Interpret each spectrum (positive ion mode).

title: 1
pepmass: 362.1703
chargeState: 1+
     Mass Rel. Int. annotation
   82.969         2
   84.044         2
   84.081         3 C5H10N+
   86.097        32 C5H12N+
   98.096         6 C6H12N+
  112.112         2
  116.070         3 C5H10NO2+
  120.081         2
  130.064         2
  146.060        62 C9H8NO+
  158.060        22 C10H8NO+
  166.047         4 C6H9NNaO3+
  171.113         3 C8H15N2O2+
  187.086        46 C11H11N2O+
  197.092         2
  219.077         3
  219.111         4 C10H16N2NaO2+
  231.076        21
  249.086        52
  265.116        18 C11H18N2NaO4+ loss of C5H7NO
  300.171         7
  344.161         7
  362.169       100 C16H25N3NaO5+ (precursor)
END
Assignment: Likely formula C16H25N3O5 ([M+Na]+, ion C16H25N3NaO5+). This ion alone may not settle the call. Estimated probability 0.78. It comes off at 144 s.

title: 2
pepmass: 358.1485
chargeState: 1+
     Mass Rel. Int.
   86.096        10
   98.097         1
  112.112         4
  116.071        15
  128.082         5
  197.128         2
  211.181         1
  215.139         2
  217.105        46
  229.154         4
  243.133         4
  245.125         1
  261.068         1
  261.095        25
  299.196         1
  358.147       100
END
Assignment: Low-mass fragments fit 116.071 C5H10NO2+, 112.112 C7H14N+, 86.096 C5H12N+. Formula: undetermined. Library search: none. It comes off at 144 s.

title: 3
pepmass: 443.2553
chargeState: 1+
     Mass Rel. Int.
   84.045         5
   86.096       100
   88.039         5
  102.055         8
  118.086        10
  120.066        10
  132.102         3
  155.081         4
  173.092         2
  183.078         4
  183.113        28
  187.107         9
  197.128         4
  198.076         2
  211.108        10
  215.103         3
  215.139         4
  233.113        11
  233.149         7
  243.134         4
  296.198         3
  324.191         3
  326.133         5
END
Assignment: Formula candidates: C25H35N2O5+ (score 0.53, explains 93%). Top candidate: [M+H]+ of C25H34N2O5. Under C25H35N2O5+: main product ions: 233.149 C10H21N2O4+, 233.113 C9H17N2O5+, 211.108 C10H15N2O3+, 187.107 C8H15N2O3+, 183.113 C9H15N2O2+, 120.066 C4H10NO3+, 118.086 C5H12NO2+, 102.055 C4H8NO2+, 88.039 C3H6NO2+, 86.096 C5H12N+, 84.045 C4H6NO+. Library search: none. It comes off at 145 s.

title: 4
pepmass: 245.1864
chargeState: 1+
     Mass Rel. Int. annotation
   86.096       100 C5H12N+
   97.076         9 C5H9N2+
  103.054         3
  107.049         2
  131.049         3
  132.102        31 C6H14NO2+
  185.165         3
  245.185         8 C12H25N2O3+ (precursor)
END
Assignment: [M+H]+ of C12H24N2O3; probably Leucylleucine, CC(C)CC(N)C(=O)NC(CC(C)C)C(=O)O or a near isomer. Likely class: Carboxylic acids and derivatives. Estimated probability 0.71. It comes off at 146 s.
Ranked candidates for C12H24N2O3 [M+H]+: Leucylleucine, CC(C)CC(N)C(=O)NC(CC(C)C)C(=O)O: 0.71 | other: 0.29

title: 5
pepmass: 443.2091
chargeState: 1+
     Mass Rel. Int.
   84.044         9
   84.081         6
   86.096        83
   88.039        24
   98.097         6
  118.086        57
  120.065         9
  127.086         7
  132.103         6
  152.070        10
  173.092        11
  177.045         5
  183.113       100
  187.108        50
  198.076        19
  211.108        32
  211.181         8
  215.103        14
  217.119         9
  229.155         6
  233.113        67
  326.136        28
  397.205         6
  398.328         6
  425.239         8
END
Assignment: Low-mass fragments fit 120.065 C4H10NO3+, 118.086 C5H12NO2+, 98.097 C6H12N+, 88.039 C3H6NO2+, 86.096 C5H12N+, 84.081 C5H10N+, 84.044 C4H6NO+. Formula: undetermined. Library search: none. It comes off at 147 s.

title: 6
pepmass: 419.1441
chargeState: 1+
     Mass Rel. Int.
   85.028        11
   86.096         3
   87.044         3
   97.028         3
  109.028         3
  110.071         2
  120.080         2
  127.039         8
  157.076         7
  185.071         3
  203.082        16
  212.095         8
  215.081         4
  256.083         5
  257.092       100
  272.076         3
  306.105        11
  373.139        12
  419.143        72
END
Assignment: Neutral losses: CH2O2 to 373.139, C6H10O5 to 257.092. Formula candidates: C20H23N2O8+ (score 0.72, explains 94%). Top candidate: [M+H]+ of C20H22N2O8. Under C20H23N2O8+: peaks explained: 373.139 C19H21N2O6+, 257.092 C14H13N2O3+, 203.082 C11H11N2O2+, 157.076 C10H9N2+, 127.039 C6H7O3+, 85.028 C4H5O2+. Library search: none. It comes off at 147 s.

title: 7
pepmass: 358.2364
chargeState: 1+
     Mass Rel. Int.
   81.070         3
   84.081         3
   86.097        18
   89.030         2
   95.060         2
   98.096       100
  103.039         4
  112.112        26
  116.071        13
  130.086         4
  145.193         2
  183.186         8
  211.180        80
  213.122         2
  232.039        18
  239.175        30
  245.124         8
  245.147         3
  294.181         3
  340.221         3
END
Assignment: Low-mass fragments fit 116.071 C5H10NO2+, 112.112 C7H14N+, 98.096 C6H12N+, 86.097 C5H12N+. Formula: undetermined. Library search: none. It comes off at 148 s.

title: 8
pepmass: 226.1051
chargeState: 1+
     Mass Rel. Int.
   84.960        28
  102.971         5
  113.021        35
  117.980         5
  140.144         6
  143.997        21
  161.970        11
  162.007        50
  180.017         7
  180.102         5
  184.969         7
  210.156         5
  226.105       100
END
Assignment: Ion formula probably C9H17NNaO4+. It comes off at 149 s.

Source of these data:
Source: Tunicata
Acquired on: Q Exactive
Preparation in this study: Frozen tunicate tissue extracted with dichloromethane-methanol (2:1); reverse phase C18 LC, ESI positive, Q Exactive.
Sample metadata: material: tunicate tissue; extract: dichloromethane-methanol (2:1); method: C18 reverse phase, ESI positive, Q Exactive; strain: Didemnum sp - Orange
Dataset: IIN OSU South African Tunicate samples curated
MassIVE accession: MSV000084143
